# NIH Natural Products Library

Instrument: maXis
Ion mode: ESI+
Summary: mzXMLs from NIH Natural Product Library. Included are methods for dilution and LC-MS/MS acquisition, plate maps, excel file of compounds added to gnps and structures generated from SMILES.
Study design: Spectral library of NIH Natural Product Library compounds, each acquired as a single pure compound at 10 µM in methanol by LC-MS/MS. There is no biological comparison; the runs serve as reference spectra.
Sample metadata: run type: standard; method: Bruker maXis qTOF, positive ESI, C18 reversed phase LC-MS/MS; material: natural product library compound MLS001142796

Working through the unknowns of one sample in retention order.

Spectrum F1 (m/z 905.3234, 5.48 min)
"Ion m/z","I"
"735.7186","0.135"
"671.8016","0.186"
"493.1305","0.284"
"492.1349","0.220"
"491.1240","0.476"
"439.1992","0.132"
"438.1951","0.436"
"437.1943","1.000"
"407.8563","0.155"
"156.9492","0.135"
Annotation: Tentative composition C56H49N4O4S2+. Another ion of the same compound would help confirm this.

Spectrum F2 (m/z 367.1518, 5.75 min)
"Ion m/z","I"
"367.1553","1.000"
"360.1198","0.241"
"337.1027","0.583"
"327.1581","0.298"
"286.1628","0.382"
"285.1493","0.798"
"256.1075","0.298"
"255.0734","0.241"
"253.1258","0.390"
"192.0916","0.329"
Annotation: Ion formula C20H24NaO5+; adduct and structure open. Another ion of the same compound would help confirm this.

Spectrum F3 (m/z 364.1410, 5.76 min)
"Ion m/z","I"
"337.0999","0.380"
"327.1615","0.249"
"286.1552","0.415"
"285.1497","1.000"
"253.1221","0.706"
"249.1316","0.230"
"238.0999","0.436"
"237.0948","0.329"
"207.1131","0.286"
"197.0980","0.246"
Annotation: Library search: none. Candidate ion formulas, none certain: C18H22NO7+, score 0.14.

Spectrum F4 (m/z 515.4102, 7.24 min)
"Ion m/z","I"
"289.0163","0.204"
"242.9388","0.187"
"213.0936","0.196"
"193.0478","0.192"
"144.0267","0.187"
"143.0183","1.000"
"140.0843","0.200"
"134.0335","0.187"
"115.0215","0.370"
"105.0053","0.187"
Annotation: Tentative composition C30H59O4S+.

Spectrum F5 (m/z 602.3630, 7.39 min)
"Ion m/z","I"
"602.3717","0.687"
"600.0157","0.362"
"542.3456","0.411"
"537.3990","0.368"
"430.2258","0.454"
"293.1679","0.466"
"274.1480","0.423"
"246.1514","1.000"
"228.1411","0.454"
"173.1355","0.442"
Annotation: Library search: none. Formula: undetermined. Neutral losses: C2H4O2 to 542.3456.

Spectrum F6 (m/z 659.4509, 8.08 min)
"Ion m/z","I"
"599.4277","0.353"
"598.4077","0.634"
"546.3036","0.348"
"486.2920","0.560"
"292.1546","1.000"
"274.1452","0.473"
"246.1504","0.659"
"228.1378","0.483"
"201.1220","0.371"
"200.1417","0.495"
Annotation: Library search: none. Formula: undetermined. Neutral losses: C2H4O2 to 599.4277.

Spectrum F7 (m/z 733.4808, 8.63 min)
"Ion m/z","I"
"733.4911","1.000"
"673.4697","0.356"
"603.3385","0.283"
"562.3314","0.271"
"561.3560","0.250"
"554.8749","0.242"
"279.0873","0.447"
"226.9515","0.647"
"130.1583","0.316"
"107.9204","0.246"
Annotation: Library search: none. Formula: undetermined. Fragments with one fitting formula: 130.1583 C8H20N+.
